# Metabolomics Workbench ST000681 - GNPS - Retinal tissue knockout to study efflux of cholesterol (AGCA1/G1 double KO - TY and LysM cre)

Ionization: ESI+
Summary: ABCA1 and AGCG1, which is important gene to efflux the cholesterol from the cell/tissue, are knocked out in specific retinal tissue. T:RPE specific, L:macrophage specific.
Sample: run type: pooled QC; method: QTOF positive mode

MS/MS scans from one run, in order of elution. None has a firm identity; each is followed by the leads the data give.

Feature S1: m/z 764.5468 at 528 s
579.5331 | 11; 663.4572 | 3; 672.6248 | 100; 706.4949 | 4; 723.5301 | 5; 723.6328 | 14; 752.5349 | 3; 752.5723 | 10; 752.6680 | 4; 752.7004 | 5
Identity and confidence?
Tentative composition C40H79NO10P+. Much of the strong signal is not assigned to this ion.

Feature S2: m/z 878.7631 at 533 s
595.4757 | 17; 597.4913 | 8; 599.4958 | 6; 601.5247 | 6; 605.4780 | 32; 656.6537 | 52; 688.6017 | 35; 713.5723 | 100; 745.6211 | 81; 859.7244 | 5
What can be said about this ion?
Tentative composition C57H100NO5+.

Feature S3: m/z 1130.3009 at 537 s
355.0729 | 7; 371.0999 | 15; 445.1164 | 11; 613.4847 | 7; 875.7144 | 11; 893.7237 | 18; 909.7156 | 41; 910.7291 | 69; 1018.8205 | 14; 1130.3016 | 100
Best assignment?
Reads as siloxane background ion. A better scan would help confirm this. (p = 0.93)

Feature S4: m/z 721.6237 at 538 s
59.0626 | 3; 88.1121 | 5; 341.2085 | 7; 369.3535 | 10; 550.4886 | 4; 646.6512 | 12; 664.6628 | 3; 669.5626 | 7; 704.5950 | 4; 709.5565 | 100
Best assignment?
Tentative composition C47H81N2O3+. Another ion of the same compound would help confirm this. Much of the strong signal is not assigned to this ion.

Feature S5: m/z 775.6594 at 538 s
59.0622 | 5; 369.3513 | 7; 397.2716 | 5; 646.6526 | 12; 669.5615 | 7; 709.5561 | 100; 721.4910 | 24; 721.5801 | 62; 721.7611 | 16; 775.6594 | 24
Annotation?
Composition C47H87N2O6+; not identified further. Another ion of the same compound would help confirm this. Much of the strong signal is not assigned to this ion.

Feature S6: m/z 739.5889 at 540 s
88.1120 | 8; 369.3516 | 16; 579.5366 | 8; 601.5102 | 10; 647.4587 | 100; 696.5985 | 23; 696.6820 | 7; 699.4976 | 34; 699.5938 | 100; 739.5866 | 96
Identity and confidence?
Composition C45H80NaO6+; not identified further. Another ion of the same compound would help confirm this.

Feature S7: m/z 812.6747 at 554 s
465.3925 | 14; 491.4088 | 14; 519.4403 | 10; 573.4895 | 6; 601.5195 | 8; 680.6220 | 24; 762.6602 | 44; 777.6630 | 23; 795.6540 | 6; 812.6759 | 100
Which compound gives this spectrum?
Tentative composition C51H90NO6+. (p = 0.56).
Peak assignments: 465.3925 C29H53O4+; 491.4088 C31H55O4+; 519.4403 C33H59O4+; 573.4895 C37H65O4+; 601.5195 C39H69O4+; 680.6220 C42H82NO5+; 762.6602 C47H88NO6+; 795.6540 C51H87O6+; 812.6759 C51H90NO6+ (precursor)

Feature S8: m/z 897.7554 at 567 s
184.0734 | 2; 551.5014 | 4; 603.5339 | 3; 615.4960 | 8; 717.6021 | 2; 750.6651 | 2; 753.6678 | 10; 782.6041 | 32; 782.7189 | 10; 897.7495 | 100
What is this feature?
Composition C57H101O7+; not identified further. Another ion of the same compound would help confirm this. (p = 0.90).
Peak assignments: 551.5014 C35H67O4+; 603.5339 C39H71O4+; 615.4960 C39H67O5+; 717.6021 C45H81O6+; 753.6678 C50H89O4+; 897.7495 C57H101O7+ (precursor)

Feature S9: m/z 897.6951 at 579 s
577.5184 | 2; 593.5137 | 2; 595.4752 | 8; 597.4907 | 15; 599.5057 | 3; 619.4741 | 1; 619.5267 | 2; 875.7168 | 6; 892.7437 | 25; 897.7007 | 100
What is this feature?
Composition C57H94NaO6+; not identified further.

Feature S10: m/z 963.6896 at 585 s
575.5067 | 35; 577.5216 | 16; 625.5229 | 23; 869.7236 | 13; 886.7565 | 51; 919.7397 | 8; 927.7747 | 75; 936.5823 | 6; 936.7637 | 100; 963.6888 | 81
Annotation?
Tentative composition C61H96KO6+. Another ion of the same compound would help confirm this. Much of the strong signal is not assigned to this ion.

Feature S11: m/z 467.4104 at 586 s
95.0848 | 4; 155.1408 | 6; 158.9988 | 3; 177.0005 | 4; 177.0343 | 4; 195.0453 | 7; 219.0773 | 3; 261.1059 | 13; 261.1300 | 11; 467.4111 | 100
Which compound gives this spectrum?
Unassigned.

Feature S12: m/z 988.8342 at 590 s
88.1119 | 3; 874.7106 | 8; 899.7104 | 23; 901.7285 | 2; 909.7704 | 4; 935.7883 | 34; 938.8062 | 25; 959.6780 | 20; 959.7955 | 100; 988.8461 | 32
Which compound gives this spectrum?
Tentative composition C64H110NO6+. (p = 0.71).
Peak assignments: 909.7704 C62H101O4+; 935.7883 C64H103O4+

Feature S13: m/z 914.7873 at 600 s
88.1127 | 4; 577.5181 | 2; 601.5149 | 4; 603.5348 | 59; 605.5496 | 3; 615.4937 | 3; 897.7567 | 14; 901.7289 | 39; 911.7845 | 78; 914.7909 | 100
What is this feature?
Losses from the precursor: NH3 to 897.7567. Fragments with one fitting formula: 88.1127 C5H14N+.

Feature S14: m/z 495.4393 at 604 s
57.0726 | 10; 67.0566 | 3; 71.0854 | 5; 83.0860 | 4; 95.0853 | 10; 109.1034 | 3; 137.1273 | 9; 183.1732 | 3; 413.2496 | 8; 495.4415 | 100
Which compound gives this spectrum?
Fragments with one fitting formula: 95.0853 C7H11+, 83.0860 C6H11+, 71.0854 C5H11+.

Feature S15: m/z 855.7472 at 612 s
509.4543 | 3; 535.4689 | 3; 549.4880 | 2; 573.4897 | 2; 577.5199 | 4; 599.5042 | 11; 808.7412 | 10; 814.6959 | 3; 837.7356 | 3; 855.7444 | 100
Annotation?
Tentative composition C55H99O6+.
Peak assignments: 509.4543 C32H61O4+; 535.4689 C34H63O4+; 549.4880 C35H65O4+; 573.4897 C37H65O4+; 577.5199 C37H69O4+; 599.5042 C39H67O4+; 837.7356 C55H97O5+; 855.7444 C55H99O6+ (precursor)

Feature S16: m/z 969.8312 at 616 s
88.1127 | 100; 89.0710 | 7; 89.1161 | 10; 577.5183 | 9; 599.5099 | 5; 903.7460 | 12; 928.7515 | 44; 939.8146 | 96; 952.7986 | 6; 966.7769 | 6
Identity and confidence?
Losses from the precursor: CH2O to 939.8146. Fragments with one fitting formula: 89.0710 C3H9N2O+, 88.1127 C5H14N+.

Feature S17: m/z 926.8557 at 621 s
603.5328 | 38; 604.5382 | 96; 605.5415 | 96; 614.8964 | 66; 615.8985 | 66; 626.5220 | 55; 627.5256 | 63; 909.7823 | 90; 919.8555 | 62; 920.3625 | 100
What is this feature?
Tentative composition C60H112NO5+. Another ion of the same compound would help confirm this.

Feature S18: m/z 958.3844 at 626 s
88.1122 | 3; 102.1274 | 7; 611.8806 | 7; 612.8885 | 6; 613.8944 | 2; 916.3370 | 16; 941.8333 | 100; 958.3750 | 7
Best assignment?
Losses from the precursor: C3H6 to 916.3370. Fragments with one fitting formula: 102.1274 C6H16N+.

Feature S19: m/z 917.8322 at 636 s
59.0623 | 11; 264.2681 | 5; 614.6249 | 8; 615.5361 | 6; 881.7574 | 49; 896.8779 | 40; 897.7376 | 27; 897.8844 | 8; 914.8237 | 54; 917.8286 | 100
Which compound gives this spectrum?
Composition C57H109N2O6+; not identified further. Another ion of the same compound would help confirm this. Much of the strong signal is not assigned to this ion.

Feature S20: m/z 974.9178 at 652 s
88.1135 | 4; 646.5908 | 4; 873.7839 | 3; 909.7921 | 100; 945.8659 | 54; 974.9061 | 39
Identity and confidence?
Tentative composition C62H120NO6+. A better scan would help confirm this. Much of the strong signal is not assigned to this ion.

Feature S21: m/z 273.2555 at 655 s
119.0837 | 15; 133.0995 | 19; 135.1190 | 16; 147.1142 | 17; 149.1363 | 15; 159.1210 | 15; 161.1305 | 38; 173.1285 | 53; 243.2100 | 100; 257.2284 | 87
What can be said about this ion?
Not annotated.

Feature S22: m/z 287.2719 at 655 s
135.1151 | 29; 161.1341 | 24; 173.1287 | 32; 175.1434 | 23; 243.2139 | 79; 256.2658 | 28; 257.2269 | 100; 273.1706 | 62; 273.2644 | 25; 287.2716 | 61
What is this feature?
No annotation.

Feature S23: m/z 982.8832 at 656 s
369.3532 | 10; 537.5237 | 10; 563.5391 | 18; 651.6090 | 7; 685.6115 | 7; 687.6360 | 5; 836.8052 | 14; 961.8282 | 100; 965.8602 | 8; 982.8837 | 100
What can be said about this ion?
Composition C63H116NO6+; not identified further.

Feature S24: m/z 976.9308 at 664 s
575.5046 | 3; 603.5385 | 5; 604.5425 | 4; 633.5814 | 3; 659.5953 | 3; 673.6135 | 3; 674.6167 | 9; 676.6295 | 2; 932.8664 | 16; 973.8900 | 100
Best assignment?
Composition C62H122NO6+; not identified further. Much of the strong signal is not assigned to this ion.

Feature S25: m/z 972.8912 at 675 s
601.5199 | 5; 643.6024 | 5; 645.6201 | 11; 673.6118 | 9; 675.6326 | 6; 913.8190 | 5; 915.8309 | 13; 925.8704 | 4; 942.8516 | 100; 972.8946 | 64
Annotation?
Tentative composition C62H118NO6+. A better scan would help confirm this. (p = 0.78).
Peak assignments: 601.5199 C39H69O4+; 643.6024 C43H79O3+; 645.6201 C43H81O3+; 673.6118 C44H81O4+; 675.6326 C44H83O4+; 913.8190 C59H109O6+; 915.8309 C59H111O6+; 942.8516 C60H112NO6+; 972.8946 C62H118NO6+ (precursor)

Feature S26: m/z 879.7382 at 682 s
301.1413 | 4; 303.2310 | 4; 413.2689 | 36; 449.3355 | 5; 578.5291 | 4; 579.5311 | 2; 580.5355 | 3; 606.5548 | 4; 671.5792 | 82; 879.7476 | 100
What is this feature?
Tentative composition C57H99O6+. A better scan would help confirm this.

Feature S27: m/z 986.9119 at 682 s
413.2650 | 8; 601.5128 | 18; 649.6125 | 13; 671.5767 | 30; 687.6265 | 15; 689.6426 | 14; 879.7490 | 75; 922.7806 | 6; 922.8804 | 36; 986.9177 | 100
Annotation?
Tentative composition C63H120NO6+.

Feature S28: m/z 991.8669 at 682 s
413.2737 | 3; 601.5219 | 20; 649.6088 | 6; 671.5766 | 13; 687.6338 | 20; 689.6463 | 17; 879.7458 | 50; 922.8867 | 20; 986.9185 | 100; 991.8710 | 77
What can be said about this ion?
Tentative composition C63H116NaO6+.

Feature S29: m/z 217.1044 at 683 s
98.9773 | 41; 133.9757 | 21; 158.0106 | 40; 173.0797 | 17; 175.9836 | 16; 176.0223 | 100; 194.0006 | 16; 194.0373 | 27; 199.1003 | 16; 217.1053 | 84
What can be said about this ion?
Not annotated.

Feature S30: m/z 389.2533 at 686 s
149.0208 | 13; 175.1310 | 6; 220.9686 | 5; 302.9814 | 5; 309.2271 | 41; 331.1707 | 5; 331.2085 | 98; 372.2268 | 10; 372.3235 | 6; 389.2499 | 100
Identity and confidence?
Tentative formulas, best first: C19H34N4NaO3+ (68% of fragment height).
